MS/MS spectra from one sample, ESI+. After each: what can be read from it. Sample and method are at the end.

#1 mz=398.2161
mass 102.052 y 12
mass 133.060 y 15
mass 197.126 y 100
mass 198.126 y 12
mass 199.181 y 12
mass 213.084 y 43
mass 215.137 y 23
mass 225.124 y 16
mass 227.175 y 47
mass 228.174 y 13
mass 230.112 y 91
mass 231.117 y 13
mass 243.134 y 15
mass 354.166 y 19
Not annotated. Eluted at 5.8 min.

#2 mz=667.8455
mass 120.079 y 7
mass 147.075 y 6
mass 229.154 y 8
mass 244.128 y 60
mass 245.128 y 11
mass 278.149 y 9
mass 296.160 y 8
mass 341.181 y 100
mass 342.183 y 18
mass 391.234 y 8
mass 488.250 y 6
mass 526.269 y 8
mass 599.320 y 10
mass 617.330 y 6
By mass alone: 147.075 C5H11N2O3+, 120.079 C8H10N+. Eluted at 5.8 min.

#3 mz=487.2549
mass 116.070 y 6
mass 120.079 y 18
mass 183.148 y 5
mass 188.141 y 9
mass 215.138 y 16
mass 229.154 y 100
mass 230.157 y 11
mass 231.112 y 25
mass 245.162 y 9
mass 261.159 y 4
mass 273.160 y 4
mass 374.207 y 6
Likely formula C25H34N4O6 ([M+H]+, ion C25H35N4O6+). (p = 0.76). Eluted at 5.9 min.
Assigned peaks: 273.160 = C21H21+; 245.162 = C15H21N2O+; 231.112 = C13H15N2O2+; 229.154 = C11H21N2O3+; 215.138 = C10H19N2O3+; 188.141 = C13H18N+; 183.148 = C10H19N2O+; 120.079 = C8H10N+; 116.070 = C5H10NO2+

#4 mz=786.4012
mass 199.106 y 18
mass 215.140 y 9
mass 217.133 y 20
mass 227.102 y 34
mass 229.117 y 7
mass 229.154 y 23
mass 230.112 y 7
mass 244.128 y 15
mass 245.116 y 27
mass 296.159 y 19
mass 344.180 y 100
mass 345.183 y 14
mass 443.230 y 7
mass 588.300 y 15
Likely formula C38H55N7O11 ([M+H]+, ion C38H56N7O11+). (p = 0.80). Eluted at 6.0 min.
Assigned peaks: 245.116 = C15H17O3+; 229.154 = C11H21N2O3+; 227.102 = C11H11N6+; 217.133 = C13H17N2O+; 215.140 = C15H19O+; 199.106 = C9H15N2O3+

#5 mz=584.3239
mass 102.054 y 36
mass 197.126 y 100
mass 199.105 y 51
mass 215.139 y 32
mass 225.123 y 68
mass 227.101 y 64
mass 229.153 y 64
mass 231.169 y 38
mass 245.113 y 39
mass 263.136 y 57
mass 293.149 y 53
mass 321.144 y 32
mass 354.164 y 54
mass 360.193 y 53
By mass alone: 102.054 C4H8NO2+. Eluted at 6.0 min.

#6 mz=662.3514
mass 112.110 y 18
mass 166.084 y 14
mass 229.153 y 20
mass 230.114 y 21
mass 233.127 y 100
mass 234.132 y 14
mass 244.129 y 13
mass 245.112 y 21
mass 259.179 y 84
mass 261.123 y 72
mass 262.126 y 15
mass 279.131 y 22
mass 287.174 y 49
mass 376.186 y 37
By mass alone: 112.110 C7H14N+. Eluted at 6.0 min.

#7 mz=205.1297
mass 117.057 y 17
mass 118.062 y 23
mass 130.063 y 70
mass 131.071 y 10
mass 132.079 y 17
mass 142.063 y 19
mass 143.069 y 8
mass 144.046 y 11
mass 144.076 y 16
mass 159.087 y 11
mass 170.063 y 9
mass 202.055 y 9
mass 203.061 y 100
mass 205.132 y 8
Tentative composition C10H18N2NaO+. Another ion of the same compound would help confirm this. Eluted at 6.1 min.

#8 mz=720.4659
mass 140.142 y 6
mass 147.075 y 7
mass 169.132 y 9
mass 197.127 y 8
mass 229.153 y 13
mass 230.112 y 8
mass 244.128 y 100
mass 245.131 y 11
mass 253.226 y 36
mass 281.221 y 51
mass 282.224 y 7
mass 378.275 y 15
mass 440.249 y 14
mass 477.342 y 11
By mass alone: 147.075 C5H11N2O3+, 140.142 C9H18N+. Eluted at 6.3 min.

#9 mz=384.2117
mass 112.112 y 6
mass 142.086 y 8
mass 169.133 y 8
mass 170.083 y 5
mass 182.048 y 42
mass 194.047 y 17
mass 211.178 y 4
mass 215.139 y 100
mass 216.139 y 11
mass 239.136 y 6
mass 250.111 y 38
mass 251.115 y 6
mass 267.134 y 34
Tentative composition C18H30N3O6+. A better scan would help confirm this. Eluted at 6.4 min.

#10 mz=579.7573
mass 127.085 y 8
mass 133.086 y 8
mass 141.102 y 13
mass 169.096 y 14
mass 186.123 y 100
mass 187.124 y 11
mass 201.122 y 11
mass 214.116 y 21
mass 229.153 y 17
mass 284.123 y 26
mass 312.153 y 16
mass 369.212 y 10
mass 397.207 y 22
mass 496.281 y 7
By mass alone: 141.102 C7H13N2O+. Eluted at 6.5 min.

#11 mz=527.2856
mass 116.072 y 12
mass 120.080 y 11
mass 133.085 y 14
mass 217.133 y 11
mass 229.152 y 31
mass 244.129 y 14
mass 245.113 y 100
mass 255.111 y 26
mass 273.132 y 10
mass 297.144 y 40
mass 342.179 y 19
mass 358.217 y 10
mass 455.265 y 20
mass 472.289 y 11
By mass alone: 120.080 C8H10N+. Eluted at 6.6 min.

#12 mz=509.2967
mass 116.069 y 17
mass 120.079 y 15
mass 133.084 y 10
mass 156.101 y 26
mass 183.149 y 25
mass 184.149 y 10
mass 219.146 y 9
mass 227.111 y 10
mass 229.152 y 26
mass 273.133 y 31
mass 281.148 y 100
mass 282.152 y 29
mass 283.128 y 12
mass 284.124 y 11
By mass alone: 156.101 C8H14NO2+, 120.079 C8H10N+, 116.069 C5H10NO2+. Eluted at 6.6 min.

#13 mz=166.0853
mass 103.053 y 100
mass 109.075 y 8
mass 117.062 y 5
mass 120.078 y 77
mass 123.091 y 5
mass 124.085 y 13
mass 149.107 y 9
The ion is C9H12NO2+. A better scan would help confirm this. (p = 0.96). Eluted at 6.7 min.
Assigned peaks: 103.053 = C8H7+ (loss of CH5NO2)

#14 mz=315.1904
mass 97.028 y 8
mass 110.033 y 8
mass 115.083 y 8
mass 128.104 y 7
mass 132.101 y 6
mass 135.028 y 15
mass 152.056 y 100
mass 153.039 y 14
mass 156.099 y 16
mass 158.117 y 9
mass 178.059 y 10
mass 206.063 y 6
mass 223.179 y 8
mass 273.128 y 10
By mass alone: 158.117 C8H16NO2+, 132.101 C6H14NO2+, 110.033 C4H4N3O+, 97.028 C5H5O2+. Eluted at 6.7 min.

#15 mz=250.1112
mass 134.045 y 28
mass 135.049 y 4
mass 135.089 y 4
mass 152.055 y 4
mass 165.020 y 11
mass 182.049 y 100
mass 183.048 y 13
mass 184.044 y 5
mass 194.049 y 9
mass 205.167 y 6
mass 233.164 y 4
[M+H]+ of C11H15N5S; best candidate, uncertain: N-(3-methylbut-2-enyl)-2-methylsulfanyl-7H-purin-6-amine, CSc1nc(NCC=C(C)C)c2[nH]cnc2n1. A better scan would help confirm this. (p = 0.53). Eluted at 6.8 min.
Assigned peaks: 182.049 = C6H8N5S+ (loss of C5H8); 134.045 = C5H4N5+ (loss of C6H12S)
Chance of each structure for C11H15N5S [M+H]+: N-(3-methylbut-2-enyl)-2-methylsulfanyl-7H-purin-6-amine, CSc1nc(NCC=C(C)C)c2[nH]cnc2n1 (0.53); not listed (0.47)

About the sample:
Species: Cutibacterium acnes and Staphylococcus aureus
Acquired on: maXis
Material: culture supernatant XAD16 extract
Treatment: coculture
Medium: BHI liquid medium
Method: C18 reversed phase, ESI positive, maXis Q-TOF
Setting: anaerobic culture
Strain: KPA171202 and JE2
Dataset: C.acnes and S.aureus BHI coculture Pos XAD
Repository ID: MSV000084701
